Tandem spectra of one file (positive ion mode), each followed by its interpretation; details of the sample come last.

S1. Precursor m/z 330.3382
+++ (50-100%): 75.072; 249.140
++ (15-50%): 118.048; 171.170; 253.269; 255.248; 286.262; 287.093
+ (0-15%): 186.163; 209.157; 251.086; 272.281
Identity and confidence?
Best ion formula, uncertain: C20H44NO2+. Some main peaks are unassigned, so the spectrum may be mixed. RT = 25.5 min

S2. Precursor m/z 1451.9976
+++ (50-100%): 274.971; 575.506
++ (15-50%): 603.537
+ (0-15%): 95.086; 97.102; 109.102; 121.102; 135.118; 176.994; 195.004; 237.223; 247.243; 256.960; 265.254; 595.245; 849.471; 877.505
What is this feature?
C79H146NaO17P2+; most likely C79H146O17P2 as [M+Na]+. No structure assigned. Some main peaks are unassigned, so the spectrum may be mixed. RT = 25.5 min

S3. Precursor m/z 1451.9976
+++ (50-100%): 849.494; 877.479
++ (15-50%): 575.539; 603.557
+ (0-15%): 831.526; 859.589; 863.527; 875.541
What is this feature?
Best ion formula, uncertain: C79H146NaO17P2+. This scan alone may not settle the call. Some main peaks are unassigned, so the spectrum may be mixed. RT = 25.5 min

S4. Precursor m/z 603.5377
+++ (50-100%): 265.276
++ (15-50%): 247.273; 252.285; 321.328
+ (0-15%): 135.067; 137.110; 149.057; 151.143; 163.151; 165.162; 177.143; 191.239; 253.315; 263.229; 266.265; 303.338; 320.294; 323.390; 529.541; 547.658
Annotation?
Best ion formula, uncertain: C39H71O4+. This scan alone may not settle the call. Some main peaks are unassigned, so the spectrum may be mixed. RT = 25.5 min

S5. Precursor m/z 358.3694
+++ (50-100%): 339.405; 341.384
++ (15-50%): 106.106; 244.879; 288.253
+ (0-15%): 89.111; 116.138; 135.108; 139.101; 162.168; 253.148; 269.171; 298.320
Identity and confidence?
Best ion formula, uncertain: C22H48NO2+. RT = 25.6 min

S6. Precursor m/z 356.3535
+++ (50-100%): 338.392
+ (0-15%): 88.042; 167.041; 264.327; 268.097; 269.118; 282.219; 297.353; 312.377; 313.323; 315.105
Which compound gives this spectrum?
The ion is C22H46NO2+. Some main peaks are unassigned, so the spectrum may be mixed. RT = 25.6 min

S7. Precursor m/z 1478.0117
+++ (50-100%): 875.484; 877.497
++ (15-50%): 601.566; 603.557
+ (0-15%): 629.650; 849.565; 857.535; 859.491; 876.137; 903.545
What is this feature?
Best ion formula, uncertain: C81H148NaO17P2+. This scan alone may not settle the call. Some main peaks are unassigned, so the spectrum may be mixed. RT = 25.6 min

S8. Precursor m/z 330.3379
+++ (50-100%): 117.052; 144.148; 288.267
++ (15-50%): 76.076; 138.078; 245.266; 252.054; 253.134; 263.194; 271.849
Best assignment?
Best ion formula, uncertain: C20H44NO2+. Some main peaks are unassigned, so the spectrum may be mixed. RT = 25.6 min

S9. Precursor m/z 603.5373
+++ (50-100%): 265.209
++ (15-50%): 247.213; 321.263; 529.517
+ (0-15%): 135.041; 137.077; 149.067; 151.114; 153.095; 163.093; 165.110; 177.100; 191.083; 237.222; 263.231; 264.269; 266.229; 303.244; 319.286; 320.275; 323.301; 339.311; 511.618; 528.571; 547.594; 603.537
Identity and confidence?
The ion is C39H71O4+. This scan alone may not settle the call. Some main peaks are unassigned, so the spectrum may be mixed. RT = 25.7 min

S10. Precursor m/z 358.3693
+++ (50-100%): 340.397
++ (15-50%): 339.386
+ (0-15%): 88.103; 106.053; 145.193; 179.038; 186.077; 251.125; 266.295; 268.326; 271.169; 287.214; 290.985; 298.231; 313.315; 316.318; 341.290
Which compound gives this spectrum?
Best ion formula, uncertain: C22H48NO2+. This scan alone may not settle the call. RT = 25.7 min

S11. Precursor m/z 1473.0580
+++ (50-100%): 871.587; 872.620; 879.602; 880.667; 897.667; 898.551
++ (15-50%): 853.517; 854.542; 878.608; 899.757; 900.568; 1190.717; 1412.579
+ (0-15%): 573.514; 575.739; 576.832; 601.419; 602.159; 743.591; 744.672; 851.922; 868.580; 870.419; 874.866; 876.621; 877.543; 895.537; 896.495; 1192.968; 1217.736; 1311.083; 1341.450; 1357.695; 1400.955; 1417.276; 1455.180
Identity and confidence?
Best ion formula, uncertain: C81H152NO17P2+. Some main peaks are unassigned, so the spectrum may be mixed. RT = 25.7 min

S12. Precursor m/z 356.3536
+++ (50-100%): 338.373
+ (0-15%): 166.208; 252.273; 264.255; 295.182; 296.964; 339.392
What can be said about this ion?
The ion is C22H46NO2+. Some main peaks are unassigned, so the spectrum may be mixed. RT = 25.7 min

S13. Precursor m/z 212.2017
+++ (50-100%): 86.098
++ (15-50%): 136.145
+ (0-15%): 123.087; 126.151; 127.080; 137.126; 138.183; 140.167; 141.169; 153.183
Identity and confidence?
Best ion formula, uncertain: C13H26NO+. RT = 25.8 min.
Annotated peaks: 86.098 = C5H12N+

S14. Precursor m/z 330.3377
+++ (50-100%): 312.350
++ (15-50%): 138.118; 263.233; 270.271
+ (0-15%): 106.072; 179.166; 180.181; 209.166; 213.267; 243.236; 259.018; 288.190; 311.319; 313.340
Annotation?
Best ion formula, uncertain: C20H44NO2+. Some main peaks are unassigned, so the spectrum may be mixed. RT = 25.8 min

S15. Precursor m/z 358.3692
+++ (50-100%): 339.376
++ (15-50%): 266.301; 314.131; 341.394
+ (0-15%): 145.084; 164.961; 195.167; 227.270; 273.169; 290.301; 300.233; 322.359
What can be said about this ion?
Best ion formula, uncertain: C22H48NO2+. RT = 25.9 min

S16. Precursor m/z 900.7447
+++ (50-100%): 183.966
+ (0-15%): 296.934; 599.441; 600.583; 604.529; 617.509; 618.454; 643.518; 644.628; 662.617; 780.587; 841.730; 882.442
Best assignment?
Best ion formula, uncertain: C52H103NO8P+. RT = 25.9 min.
Annotated peaks: 183.966 = C2H3NO7P+; 618.454 = C33H65NO7P+

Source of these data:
Species: Homo sapiens
Mass spectrometer: LTQ Orbitrap Velos
Strain: HEK293T
Time: 48 h
Material: cells
Dataset: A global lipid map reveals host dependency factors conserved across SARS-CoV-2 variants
Tags: SARS-CoV-2, coronavirus, COVID-19, lipidomics, triacylglycerol, lipid droplets
